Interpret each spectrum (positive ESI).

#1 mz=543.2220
strong (>30%): 543.2160 [precursor] 367.1881
medium (5-30%): 541.2491 507.1974 428.8682 424.0008 423.1937 [C20H32NaO8+] 414.1527 369.1802 368.1858 333.0493 332.1415 302.9095 289.9218 227.0553 [C10H11O6+] 177.1137 176.0347 140.9070 129.0688 [C10H9+] 87.0495
weak (<5%): 216.8855 199.0188
ID: Ion formula probably C27H36NaO10+. This scan alone may not settle the call. Estimated probability 0.77. Observed at 4.0 min.
Candidates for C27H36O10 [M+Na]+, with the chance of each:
  CCCCCc1cc(O)c2c(c1)OC(C)(C)C1CCC(C(=O)OC3OC(C(=O)O)C(O)C(O)C3O)=CC21 10%
  CCCCCc1cc(OC2OC(C(=O)O)C(O)C(O)C2O)c2c(c1)OC(C)(C)C1CCC(C(=O)O)=CC21 4%
  other 86%

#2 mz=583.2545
strong (>30%): 583.2565 [precursor] 297.1221 [C17H17N2O3+]
medium (5-30%): 579.8599 555.2604 [C32H35N4O5+ (loss of CO)]
weak (<5%): 568.2267 565.2313 554.3257 540.2692 515.2093 [C32H27N4O3+ (loss of CH8O3)] 420.1369 400.8326 316.1400 299.1391 298.1251 295.0962 291.9839 270.1232 [C15H16N3O2+] 240.0970 [C10H14N3O4+] 133.8604 117.0933 90.0648 87.0440 [C4H7O2+]
ID: Ion formula probably C33H35N4O6+. Estimated probability 0.81. Observed at 3.7 min.

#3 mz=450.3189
strong (>30%): 432.3125 [C26H42NO4+ (loss of H2O)] 415.3094 414.3014 [C26H40NO3+ (loss of 2 H2O)]
medium (5-30%): 447.7779 447.2770 433.3229 416.3168 340.2690 339.2698 [C24H35O+] 321.2580 [C24H33+] 252.1556 [C14H22NO3+] 243.2050 239.1758 [C18H23+] 215.1782 [C16H23+] 201.1634 [C15H21+] 163.1192 159.1165 [C12H15+] 147.0988 121.0974
weak (<5%): 448.2809 420.0232 239.1379
ID: Likely formula C26H43NO5 ([M+H]+, ion C26H44NO5+). Class: Steroids and steroid derivatives. Estimated probability 0.93. Observed at 3.7 min.
Candidates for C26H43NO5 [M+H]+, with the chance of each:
  glycodeoxycholic acid, CC(CCC(=O)NCC(=O)O)C1CCC2C3CCC4CC(O)CCC4(C)C3CC(O)C12C 30%
  Glycohyodeoxycholic acid, CC(CCC(=O)NCC(=O)O)C1CCC2C3CC(O)C4CC(O)CCC4(C)C3CCC12C 4%
  other 66%

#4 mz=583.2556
strong (>30%): 583.2551 [precursor]
medium (5-30%): 579.8530 298.1294 297.1219 [C17H17N2O3+]
weak (<5%): 580.8537 580.3684 567.2574 565.2527 556.2472 [C32H34N3O6+ (loss of HCN)] 540.2469 [C32H34N3O5+ (loss of HNCO)] 539.9796 468.7453 455.0038 451.2178 [C26H31N2O5+] 388.1685 [C28H22NO+] 373.1963 303.1381 [C21H19O2+] 299.1347 297.0582 [C14H9N4O4+] 238.1037 [C7H16N3O6+] 218.9572 217.1039
ID: Ion formula probably C33H35N4O6+. Estimated probability 0.86. Observed at 3.7 min.

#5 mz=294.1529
strong (>30%): 160.0598 [C6H10NO4+]
medium (5-30%): 161.0623 132.0651 [C5H10NO3+]
weak (<5%): 276.1442 247.0928 230.1395 133.0687 114.0538 86.0618
ID: Likely formula C12H23NO7 ([M+H]+, ion C12H24NO7+). Class: Carboxylic acids and derivatives. Estimated probability 0.77. Observed at 0.4 min.

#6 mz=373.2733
strong (>30%): 356.2670 355.2645 [C24H35O2+ (loss of H2O)]
medium (5-30%): 373.2755 [precursor] 341.0311 340.3927 337.2609 311.9356 295.1174 255.1770 254.2028 228.1410 227.1377 221.1587 217.0739 209.1315 199.1452 [C15H19+] 188.1449 175.1498 157.0967 101.9509
ID: Likely formula C24H36O3 ([M+H]+, ion C24H37O3+). Class: Steroids and steroid derivatives. Estimated probability 0.83. Observed at 3.7 min.
Candidates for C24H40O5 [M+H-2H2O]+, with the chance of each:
  cholic acid, CC(CCC(=O)O)C1CCC2C3C(O)CC4CC(O)CCC4(C)C3CC(O)C12C 19%
  other 81%

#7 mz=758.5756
strong (>30%): 758.5668 [precursor] 184.0718 [C5H15NO4P+]
weak (<5%): 722.3405 713.0265 696.8776 657.1420 616.6454 590.3146 587.0928 563.2472 545.3090 535.2775 492.9993 334.1594 317.2094 296.2109 270.9699 252.8850 187.1072 185.0692 134.9599 124.9993
ID: Likely the lipid PC 34:2 (C42H80NO8P, [M+H]+). This scan alone may not settle the call. Estimated probability 0.76. Observed at 4.4 min.

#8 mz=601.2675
strong (>30%): 299.1384 [C17H19N2O3+]
medium (5-30%): 358.2350 304.1387 303.1373 [C21H19O2+] 300.1438
weak (<5%): 545.1303 508.2182 501.2801 474.9579 350.8197 346.8080 332.9507 314.8682 302.2607 302.1512 301.1587 [C22H21O+] 285.1102 260.1696 254.1093 243.1157 226.1060 [C11H16NO4+] 99.9893
ID: Ion formula probably C33H37N4O7+. This scan alone may not settle the call. Estimated probability 0.77. Observed at 3.6 min.

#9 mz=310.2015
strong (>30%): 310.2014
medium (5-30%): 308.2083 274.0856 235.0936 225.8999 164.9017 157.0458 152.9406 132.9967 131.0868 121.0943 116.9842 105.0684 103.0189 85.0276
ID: Ion formula C17H28NO4+; adduct and structure open. This scan alone may not settle the call. Observed at 3.0 min.

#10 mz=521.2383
strong (>30%): 345.2048 [C21H29O4+] 327.1935 [C21H27O3+]
medium (5-30%): 519.3008 435.4223 380.0706 346.2056 345.0908 328.1972 327.1649 [C13H27O9+] 300.1989 299.2005 [C20H27O2+] 235.1475 [C18H19+] 233.1542 [C15H21O2+] 229.1236 [C15H17O2+] 165.0873 159.0263 89.0608 [C4H9O2+]
weak (<5%): 441.7776 387.2006 [C19H31O8+] 330.2808 193.1222 [C12H17O2+] 189.0924
ID: Likely formula C27H36O10 ([M+H]+, ion C27H37O10+). Estimated probability 0.88. Observed at 4.0 min.
Candidates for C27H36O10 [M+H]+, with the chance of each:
  CCCCCc1cc(O)c2c(c1)OC(C)(C)C1CCC(C(=O)OC3OC(C(=O)O)C(O)C(O)C3O)=CC21 42%
  CCCCCc1cc(OC2OC(C(=O)O)C(O)C(O)C2O)c2c(c1)OC(C)(C)C1CCC(C(=O)O)=CC21 5%
  other 53%

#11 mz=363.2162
strong (>30%): 363.2164 [precursor]
medium (5-30%): 345.2033 [C21H29O4+ (loss of H2O)] 343.1951 309.1830 [C21H25O2+ (loss of 3 H2O)] 297.1849 [C20H25O2+ (loss of CH6O3)] 281.1881 [C20H25O+ (loss of CH6O4)] 281.1376 [C15H21O5+ (loss of C6H10)] 268.1834 267.1819 186.0987 176.1203 171.1180 161.0917 155.0702 [C8H11O3+] 149.1008 135.0766 133.0979 121.0655 [C8H9O+] 115.0531 [C9H7+] 97.0658 [C6H9O+]
weak (<5%): 216.9794 163.1081
ID: Likely formula C21H30O5 ([M+H]+, ion C21H31O5+). Class: Steroids and steroid derivatives. Estimated probability 0.85. Observed at 3.1 min.
Candidates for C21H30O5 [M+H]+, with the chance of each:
  18-hydroxycorticosterone, CC12CCC(=O)C=C1CCC1C2C(O)CC2(CO)C(C(=O)CO)CCC12 33%
  CC12CCC(=O)C=C1CCC1C2C(=O)CC2(C)C1CCC2(O)C(O)CO 10%
  Hydrocortisone, CC12CCC(=O)C=C1CCC1C2C(O)CC2(C)C1CCC2(O)C(=O)CO 5%
  CC12CCC(=O)C=C1CCC1C2CCC2(CO)C1CC(O)C2C(=O)CO 3%
  other 49%

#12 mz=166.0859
strong (>30%): 166.0869 [precursor] 120.0805 [C8H10N+ phenylalanine immonium]
medium (5-30%): 153.0282 143.9933 125.9872 124.0508 121.0840 84.9582
weak (<5%): 103.0544 [C8H7+ (loss of CH5NO2)]
ID: [M+H]+ of C9H11NO2, probably Phenylalanine, NC(Cc1ccccc1)C(=O)O. Class: Carboxylic acids and derivatives. This scan alone may not settle the call. Estimated probability 0.89. Observed at 0.6 min.
Candidates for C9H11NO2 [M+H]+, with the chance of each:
  Phenylalanine, NC(Cc1ccccc1)C(=O)O 89%
  other 11%

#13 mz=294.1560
strong (>30%): 160.0601 [C6H10NO4+] 132.0653 [C5H10NO3+]
medium (5-30%): 247.0921 161.0661
weak (<5%): 277.1456 276.1400 230.1395 133.0651 132.0415 114.0545 102.0549 86.0608
ID: Likely formula C12H23NO7 ([M+H]+, ion C12H24NO7+). Class: Carboxylic acids and derivatives. Estimated probability 0.77. Observed at 0.5 min.

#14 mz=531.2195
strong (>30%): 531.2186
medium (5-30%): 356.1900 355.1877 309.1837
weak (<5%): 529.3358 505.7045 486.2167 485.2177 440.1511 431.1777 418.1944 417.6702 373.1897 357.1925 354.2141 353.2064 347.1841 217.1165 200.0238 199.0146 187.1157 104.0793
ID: Likely formula C26H36O10 ([M+Na]+, ion C26H36NaO10+). Estimated probability 0.85. Observed at 3.8 min.

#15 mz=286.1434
strong (>30%): 286.1426 [precursor] 201.0520 [C12H9O3+ (loss of C5H11N)]
medium (5-30%): 203.0434 202.0593 159.0400 112.0754 [C6H10NO+]
weak (<5%): 281.0219 269.2126 258.1510 250.2672 216.9247 194.0979 173.0588 [C11H9O2+] 160.0211 143.0473 [C10H7O+] 118.9687 113.0571 82.9444
ID: Ion formula C17H20NO3+; adduct and structure open. Class: Benzodioxoles. This scan alone may not settle the call. Estimated probability 0.98. Observed at 3.9 min.

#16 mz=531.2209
strong (>30%): 531.2208 [precursor]
medium (5-30%): 356.1868 355.1855 [C20H28NaO4+] 353.2092 309.1825
weak (<5%): 529.2425 468.4919 461.2806 458.9854 448.3496 440.2038 409.2704 396.2155 393.0622 387.2444 357.1949 327.1943 308.1872 245.1428 172.1056 133.0860 [C6H13O3+] 80.9514
ID: Ion formula probably C26H36NaO10+. This scan alone may not settle the call. Estimated probability 0.69. Observed at 3.8 min.

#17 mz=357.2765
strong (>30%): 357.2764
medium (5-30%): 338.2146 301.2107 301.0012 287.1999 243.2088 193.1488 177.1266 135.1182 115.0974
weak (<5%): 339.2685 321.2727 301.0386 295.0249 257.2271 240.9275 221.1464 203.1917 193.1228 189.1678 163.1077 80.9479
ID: Ion formula probably C24H37O2+. This scan alone may not settle the call. Observed at 4.1 min.

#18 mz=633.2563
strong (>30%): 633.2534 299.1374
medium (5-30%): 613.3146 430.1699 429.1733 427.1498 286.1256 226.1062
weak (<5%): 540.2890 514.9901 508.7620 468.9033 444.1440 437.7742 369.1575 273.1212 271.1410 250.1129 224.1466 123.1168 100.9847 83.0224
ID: Fragments with one fitting formula: 123.1168 C9H15+, 83.0224 C3H3N2O+. Formula: undetermined. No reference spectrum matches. Observed at 3.7 min.

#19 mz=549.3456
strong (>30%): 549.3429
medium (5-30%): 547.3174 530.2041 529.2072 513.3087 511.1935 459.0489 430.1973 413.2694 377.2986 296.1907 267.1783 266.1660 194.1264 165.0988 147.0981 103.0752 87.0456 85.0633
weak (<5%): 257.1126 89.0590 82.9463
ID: Fragments with one fitting formula: 89.0590 C4H9O2+. Commonly read as 89.0590 (polyethylene glycol unit), though other structures fit. Formula: undetermined. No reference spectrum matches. Observed at 4.0 min.

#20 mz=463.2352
strong (>30%): 287.1989 [C19H27O2+] 205.1210 [C13H17O2+] 191.1060 [C12H15O2+]
medium (5-30%): 463.2378 461.2861 427.1988 403.1789 367.1253 288.2052 288.1819 287.0974 286.1902 285.1855 [C19H25O2+] 263.1234 245.1586 231.1350 [C15H19O2+] 228.9139 218.1233 217.1209 [C14H17O2+] 192.1109 175.0734 [C11H11O2+] 141.0188 [C6H5O4+]
ID: Ion formula C25H35O8+; adduct and structure open. This scan alone may not settle the call. Estimated probability 0.95. Observed at 4.1 min.

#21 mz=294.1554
strong (>30%): 160.0601 [C6H10NO4+] 132.0647 [C5H10NO3+]
medium (5-30%): 247.0923
weak (<5%): 276.1434 [C12H22NO6+ (loss of H2O)] 258.1332 230.1326 161.0632 160.0298 134.0465 133.0685 114.0534 104.0726 88.0376
ID: Likely formula C12H23NO7 ([M+H]+, ion C12H24NO7+). Class: Carboxylic acids and derivatives. Estimated probability 0.77. Observed at 0.4 min.

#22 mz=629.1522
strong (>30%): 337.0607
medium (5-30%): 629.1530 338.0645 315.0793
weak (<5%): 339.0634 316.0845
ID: Formula candidates: C30H29O15+ 0.19. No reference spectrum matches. Observed at 0.3 min.

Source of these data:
Organism: Homo sapiens
Mass spectrometer: maXis
Study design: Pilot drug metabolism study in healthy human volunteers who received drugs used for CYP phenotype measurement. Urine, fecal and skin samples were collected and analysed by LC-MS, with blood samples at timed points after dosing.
Study: DrugMetabolism
